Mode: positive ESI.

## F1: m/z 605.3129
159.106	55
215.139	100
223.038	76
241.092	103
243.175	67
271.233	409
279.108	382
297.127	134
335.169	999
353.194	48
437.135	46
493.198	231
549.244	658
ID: Ion formula C33H51O6P2+; adduct and structure open. This scan alone may not settle the call. It comes off at 20.3 min.

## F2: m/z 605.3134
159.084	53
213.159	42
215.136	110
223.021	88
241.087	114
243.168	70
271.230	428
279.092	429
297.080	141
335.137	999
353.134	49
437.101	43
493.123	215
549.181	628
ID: Ion formula C33H51O6P2+; adduct and structure open. This scan alone may not settle the call. It comes off at 20.2 min.

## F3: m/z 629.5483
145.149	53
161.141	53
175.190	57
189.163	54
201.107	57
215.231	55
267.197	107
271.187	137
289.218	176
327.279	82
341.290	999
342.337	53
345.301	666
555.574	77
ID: Tentative composition C41H73O4+. It comes off at 18.0 min.

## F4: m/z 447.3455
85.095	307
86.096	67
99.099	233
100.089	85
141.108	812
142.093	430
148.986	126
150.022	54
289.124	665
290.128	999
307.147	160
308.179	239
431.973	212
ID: Tentative composition C28H47O4+. This scan alone may not settle the call. Some main peaks are unassigned, so the spectrum may be mixed. It comes off at 16.3 min.

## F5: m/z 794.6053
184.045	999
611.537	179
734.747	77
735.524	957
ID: Tentative composition C46H85NO7P+. This scan alone may not settle the call. It comes off at 19.9 min.

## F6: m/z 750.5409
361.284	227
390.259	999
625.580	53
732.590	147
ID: Tentative composition C43H77NO7P+. It comes off at 20.5 min.

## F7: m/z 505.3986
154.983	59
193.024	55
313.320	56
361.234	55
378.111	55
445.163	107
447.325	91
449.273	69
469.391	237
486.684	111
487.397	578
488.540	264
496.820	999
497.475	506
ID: Tentative composition C30H53N2O4+. This scan alone may not settle the call. Some main peaks are unassigned, so the spectrum may be mixed. It comes off at 16.2 min.

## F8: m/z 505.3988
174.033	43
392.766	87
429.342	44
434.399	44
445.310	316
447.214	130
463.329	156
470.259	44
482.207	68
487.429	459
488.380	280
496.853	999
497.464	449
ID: Tentative composition C30H53N2O4+. This scan alone may not settle the call. Some main peaks are unassigned, so the spectrum may be mixed. It comes off at 16.8 min.

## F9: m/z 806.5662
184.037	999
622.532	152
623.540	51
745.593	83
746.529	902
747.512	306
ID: Ion C46H81NO8P+, likely [M+H]+ of C46H80NO8P; structure open. It comes off at 17.7 min.

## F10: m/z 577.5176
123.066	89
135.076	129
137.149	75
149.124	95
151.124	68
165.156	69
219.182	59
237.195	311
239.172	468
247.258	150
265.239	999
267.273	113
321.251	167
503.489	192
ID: Ion formula C37H69O4+; adduct and structure open. This scan alone may not settle the call. It comes off at 16.8 min.

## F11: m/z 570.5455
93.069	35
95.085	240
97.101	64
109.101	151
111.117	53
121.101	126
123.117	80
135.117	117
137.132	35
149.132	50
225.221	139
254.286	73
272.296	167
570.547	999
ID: Fragments with one fitting formula: 149.132 C11H17+, 137.132 C10H17+, 135.117 C10H15+, 123.117 C9H15+, 121.101 C9H13+, 111.117 C8H15+, 109.101 C8H13+, 97.101 C7H13+, 95.085 C7H11+, 93.069 C7H9+. No formula scored well. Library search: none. It comes off at 16.1 min.

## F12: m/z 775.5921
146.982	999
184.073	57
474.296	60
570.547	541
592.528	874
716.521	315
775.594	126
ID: Tentative composition C42H84N2O8P+. Class: Glycerophospholipids. This scan alone may not settle the call. Confidence 0.78. It comes off at 19.3 min.
Peak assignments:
  184.073 C5H15NO4P+
  474.296 C24H45NO6P+
  592.528 C37H70NO4+
  716.521 C39H75NO8P+ (loss of C3H9N)
  775.594 C42H84N2O8P+ (precursor)

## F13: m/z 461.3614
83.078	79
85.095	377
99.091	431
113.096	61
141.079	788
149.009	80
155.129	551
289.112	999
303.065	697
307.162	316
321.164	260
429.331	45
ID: Ion formula C29H49O4+; adduct and structure open. This scan alone may not settle the call. Some main peaks are unassigned, so the spectrum may be mixed. It comes off at 16.3 min.

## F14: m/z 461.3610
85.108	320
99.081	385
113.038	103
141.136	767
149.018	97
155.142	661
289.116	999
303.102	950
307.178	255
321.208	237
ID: Tentative composition C29H49O4+. This scan alone may not settle the call. Some main peaks are unassigned, so the spectrum may be mixed. It comes off at 16.6 min.

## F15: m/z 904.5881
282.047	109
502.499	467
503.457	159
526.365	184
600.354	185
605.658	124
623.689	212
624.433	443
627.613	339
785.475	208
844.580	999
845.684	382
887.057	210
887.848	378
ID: Tentative composition C47H87NO13P+. Confidence 0.71. It comes off at 17.2 min.
Peak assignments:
  502.499 C34H64NO+
  503.457 C30H64O3P+
  526.365 C29H53NO5P+

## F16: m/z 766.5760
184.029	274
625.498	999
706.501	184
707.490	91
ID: Tentative composition C44H81NO7P+. This scan alone may not settle the call. It comes off at 19.8 min.

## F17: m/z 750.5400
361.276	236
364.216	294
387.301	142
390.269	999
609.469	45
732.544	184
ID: Tentative composition C43H77NO7P+. Class: Glycerophospholipids. Confidence 0.81. It comes off at 20.2 min.
Peak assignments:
  361.276 C26H35N+•
  364.216 C21H33O3P+•
  387.301 C22H44O3P+

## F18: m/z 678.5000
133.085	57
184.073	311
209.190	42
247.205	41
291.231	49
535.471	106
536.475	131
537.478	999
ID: Likely inorganic or metal-containing ion. This scan alone may not settle the call. Confidence 0.73. It comes off at 18.0 min.

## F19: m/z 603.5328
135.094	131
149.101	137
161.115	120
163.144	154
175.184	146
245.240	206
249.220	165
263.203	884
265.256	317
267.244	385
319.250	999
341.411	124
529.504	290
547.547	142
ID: Tentative composition C39H71O4+. This scan alone may not settle the call. It comes off at 17.2 min.

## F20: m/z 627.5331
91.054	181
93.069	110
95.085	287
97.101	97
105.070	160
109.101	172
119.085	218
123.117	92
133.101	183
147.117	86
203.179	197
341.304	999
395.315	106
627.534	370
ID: Tentative composition C41H71O4+. It comes off at 16.9 min.
Peak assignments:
  91.054 C7H7+
  93.069 C7H9+
  95.085 C7H11+
  97.101 C7H13+
  105.070 C8H9+
  109.101 C8H13+
  119.085 C9H11+
  123.117 C9H15+
  133.101 C10H13+
  147.117 C11H15+
  203.179 C15H23+
  341.304 C21H41O3+
  395.315 C24H43O4+
  627.534 C41H71O4+ (precursor)

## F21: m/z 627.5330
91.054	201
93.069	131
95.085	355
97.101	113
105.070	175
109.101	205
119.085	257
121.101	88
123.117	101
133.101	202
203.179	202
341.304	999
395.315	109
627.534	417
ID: Tentative composition C41H71O4+. It comes off at 17.2 min.
Peak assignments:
  91.054 C7H7+
  93.069 C7H9+
  95.085 C7H11+
  97.101 C7H13+
  105.070 C8H9+
  109.101 C8H13+
  119.085 C9H11+
  121.101 C9H13+
  123.117 C9H15+
  133.101 C10H13+
  203.179 C15H23+
  341.304 C21H41O3+
  395.315 C24H43O4+
  627.534 C41H71O4+ (precursor)

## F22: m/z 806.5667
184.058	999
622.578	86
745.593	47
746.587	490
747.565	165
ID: Tentative composition C46H81NO8P+. It comes off at 17.9 min.

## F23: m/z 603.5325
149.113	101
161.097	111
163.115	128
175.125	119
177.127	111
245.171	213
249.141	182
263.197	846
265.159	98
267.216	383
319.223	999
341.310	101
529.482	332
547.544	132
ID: Tentative composition C39H71O4+. It comes off at 17.4 min.

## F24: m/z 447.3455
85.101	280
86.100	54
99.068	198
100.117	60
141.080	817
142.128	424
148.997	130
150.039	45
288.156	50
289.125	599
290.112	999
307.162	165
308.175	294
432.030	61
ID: Tentative composition C28H47O4+. This scan alone may not settle the call. Some main peaks are unassigned, so the spectrum may be mixed. It comes off at 16.5 min.

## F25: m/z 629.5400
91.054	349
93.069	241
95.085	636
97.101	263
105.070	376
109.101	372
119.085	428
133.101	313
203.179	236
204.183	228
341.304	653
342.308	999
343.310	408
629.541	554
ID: Tentative composition C41H71O4+. Class: Glycerolipids. What was isolated is the M+2 isotope of that ion. Confidence 0.85. It comes off at 17.1 min.

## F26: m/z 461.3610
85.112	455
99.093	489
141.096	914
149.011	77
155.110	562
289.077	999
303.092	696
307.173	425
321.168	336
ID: Tentative composition C29H49O4+. This scan alone may not settle the call. Some main peaks are unassigned, so the spectrum may be mixed. It comes off at 16.1 min.

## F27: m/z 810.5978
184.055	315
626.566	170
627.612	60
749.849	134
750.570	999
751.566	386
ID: Tentative composition C46H85NO8P+. This scan alone may not settle the call. Some main peaks are unassigned, so the spectrum may be mixed. It comes off at 20.8 min.

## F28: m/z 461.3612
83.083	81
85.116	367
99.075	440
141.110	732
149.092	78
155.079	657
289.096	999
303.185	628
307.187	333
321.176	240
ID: Ion formula C29H49O4+; adduct and structure open. This scan alone may not settle the call. Some main peaks are unassigned, so the spectrum may be mixed. It comes off at 16.5 min.

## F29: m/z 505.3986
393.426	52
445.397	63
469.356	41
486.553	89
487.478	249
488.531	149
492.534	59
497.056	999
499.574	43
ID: Tentative composition C30H53N2O4+. This scan alone may not settle the call. Some main peaks are unassigned, so the spectrum may be mixed. It comes off at 16.5 min.

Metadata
MS platform: LTQ Velos ETD
Run type: pooled QC
Method: LC-MS/MS lipidomics positive mode
Project: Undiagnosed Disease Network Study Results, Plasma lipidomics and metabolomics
